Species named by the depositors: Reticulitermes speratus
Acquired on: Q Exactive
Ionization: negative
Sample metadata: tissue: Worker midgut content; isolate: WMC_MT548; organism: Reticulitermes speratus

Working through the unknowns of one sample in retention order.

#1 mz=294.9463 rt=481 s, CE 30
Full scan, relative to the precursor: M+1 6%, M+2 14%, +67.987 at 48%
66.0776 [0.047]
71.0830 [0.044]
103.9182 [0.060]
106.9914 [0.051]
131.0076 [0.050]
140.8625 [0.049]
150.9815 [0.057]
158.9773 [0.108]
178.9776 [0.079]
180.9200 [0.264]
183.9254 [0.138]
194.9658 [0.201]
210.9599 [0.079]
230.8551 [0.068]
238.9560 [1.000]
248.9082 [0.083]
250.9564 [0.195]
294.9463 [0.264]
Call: Likely inorganic or metal-containing ion. Estimated probability 0.80.

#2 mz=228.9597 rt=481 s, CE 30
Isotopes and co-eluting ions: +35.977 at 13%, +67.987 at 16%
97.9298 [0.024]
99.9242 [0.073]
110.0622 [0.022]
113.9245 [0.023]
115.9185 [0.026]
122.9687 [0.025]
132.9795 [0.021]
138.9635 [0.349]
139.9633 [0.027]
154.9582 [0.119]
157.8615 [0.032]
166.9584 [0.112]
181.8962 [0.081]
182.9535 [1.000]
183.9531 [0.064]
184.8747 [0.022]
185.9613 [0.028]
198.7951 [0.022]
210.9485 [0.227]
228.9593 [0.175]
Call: Likely inorganic or metal-containing ion. Estimated probability 0.80.

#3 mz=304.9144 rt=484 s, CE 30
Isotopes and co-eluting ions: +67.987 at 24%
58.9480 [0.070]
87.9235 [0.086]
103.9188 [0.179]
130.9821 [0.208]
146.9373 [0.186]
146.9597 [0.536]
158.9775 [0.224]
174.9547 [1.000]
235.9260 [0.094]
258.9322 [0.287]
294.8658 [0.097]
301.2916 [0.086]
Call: Likely inorganic or metal-containing ion. Estimated probability 0.80.

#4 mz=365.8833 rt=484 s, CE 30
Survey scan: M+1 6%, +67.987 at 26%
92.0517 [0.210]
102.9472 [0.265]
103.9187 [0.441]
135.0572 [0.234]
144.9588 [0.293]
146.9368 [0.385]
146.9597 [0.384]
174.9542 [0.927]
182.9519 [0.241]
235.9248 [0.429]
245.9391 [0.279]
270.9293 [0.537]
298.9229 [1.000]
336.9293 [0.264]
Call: Likely inorganic or metal-containing ion. Estimated probability 0.80.

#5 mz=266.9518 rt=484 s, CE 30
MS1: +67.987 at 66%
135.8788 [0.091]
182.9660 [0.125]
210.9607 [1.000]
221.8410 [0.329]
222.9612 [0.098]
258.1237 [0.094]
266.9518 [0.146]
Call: Likely inorganic or metal-containing ion. Estimated probability 0.80.

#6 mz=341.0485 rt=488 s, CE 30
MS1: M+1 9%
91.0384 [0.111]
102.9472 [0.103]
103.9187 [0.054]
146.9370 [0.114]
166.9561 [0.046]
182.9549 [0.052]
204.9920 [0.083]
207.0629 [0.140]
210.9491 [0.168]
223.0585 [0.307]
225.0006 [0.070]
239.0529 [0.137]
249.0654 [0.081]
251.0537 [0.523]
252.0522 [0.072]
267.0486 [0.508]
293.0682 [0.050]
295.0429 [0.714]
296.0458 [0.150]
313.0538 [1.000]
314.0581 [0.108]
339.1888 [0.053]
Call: Precursor loses CO to 313.0538, CH2O2 to 295.0429, C2H2O3 to 267.0486. Formula candidates: C10H17N2O7S2- (61% of fragment height).

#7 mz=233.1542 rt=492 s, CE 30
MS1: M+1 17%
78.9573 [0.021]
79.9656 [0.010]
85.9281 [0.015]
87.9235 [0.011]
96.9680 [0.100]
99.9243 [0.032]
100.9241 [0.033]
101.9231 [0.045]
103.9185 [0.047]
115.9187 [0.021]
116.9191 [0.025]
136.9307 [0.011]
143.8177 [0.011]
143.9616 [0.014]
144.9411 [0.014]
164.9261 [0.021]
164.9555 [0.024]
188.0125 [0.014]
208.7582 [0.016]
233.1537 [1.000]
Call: Likely inorganic or metal-containing ion. Estimated probability 0.80.

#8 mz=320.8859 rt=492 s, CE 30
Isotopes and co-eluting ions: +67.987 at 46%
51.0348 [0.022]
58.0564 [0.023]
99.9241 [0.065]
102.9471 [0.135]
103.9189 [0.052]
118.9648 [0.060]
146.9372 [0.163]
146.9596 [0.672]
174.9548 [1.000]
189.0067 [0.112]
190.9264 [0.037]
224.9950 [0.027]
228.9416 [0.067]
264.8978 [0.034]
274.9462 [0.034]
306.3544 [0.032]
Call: Likely inorganic or metal-containing ion. Estimated probability 0.80.

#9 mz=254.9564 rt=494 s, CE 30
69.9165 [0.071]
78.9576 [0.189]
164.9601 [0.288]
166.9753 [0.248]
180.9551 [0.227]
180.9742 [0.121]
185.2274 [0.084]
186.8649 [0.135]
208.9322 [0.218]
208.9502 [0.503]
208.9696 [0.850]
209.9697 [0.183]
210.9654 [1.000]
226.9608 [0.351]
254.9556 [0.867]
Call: Likely inorganic or metal-containing ion. Estimated probability 0.80.

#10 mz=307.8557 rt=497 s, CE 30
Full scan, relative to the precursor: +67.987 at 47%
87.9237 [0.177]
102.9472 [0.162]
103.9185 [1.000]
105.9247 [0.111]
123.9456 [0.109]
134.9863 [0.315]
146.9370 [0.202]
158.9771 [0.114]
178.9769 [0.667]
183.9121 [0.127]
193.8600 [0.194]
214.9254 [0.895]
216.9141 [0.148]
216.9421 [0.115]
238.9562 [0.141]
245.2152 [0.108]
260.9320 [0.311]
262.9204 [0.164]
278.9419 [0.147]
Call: Likely inorganic or metal-containing ion. Estimated probability 0.80.

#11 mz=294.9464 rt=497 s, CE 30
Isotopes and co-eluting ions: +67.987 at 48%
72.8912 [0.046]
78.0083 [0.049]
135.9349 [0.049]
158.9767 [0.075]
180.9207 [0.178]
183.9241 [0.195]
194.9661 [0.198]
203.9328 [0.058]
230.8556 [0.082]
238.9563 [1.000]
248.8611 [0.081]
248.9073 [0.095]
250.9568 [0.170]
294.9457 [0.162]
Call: Likely inorganic or metal-containing ion. Estimated probability 0.80.

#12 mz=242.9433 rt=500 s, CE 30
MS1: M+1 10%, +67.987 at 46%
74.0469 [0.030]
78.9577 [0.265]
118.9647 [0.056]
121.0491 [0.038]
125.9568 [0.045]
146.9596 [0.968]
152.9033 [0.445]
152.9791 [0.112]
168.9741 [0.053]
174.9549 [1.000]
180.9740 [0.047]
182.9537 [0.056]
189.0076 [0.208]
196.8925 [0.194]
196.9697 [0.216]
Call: Likely inorganic or metal-containing ion. Estimated probability 0.80.

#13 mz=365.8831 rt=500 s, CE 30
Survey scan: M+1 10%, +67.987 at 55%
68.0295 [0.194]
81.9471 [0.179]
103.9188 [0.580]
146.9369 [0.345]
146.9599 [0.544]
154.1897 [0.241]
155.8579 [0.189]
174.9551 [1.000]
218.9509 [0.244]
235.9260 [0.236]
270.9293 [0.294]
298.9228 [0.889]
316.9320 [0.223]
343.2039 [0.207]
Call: Likely inorganic or metal-containing ion. Estimated probability 0.80.

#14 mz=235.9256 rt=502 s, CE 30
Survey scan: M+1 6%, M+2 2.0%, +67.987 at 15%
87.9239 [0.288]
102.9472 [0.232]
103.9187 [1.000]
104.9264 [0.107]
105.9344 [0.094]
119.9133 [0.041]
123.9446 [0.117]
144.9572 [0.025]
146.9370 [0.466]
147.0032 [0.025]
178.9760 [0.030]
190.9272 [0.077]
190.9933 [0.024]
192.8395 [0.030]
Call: Likely inorganic or metal-containing ion. Estimated probability 0.80.

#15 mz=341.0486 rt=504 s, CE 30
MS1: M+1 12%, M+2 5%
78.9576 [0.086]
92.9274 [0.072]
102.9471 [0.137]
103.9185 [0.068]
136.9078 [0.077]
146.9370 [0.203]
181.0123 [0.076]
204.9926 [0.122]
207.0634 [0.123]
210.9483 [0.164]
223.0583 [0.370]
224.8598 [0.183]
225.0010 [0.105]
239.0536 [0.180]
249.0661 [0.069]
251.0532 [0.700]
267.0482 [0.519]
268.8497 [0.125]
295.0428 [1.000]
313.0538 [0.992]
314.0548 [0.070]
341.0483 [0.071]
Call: Precursor loses CO to 313.0538, CH2O2 to 295.0428, C2H2O3 to 267.0482. Formula candidates: C10H17N2O7S2- (61% of fragment height).
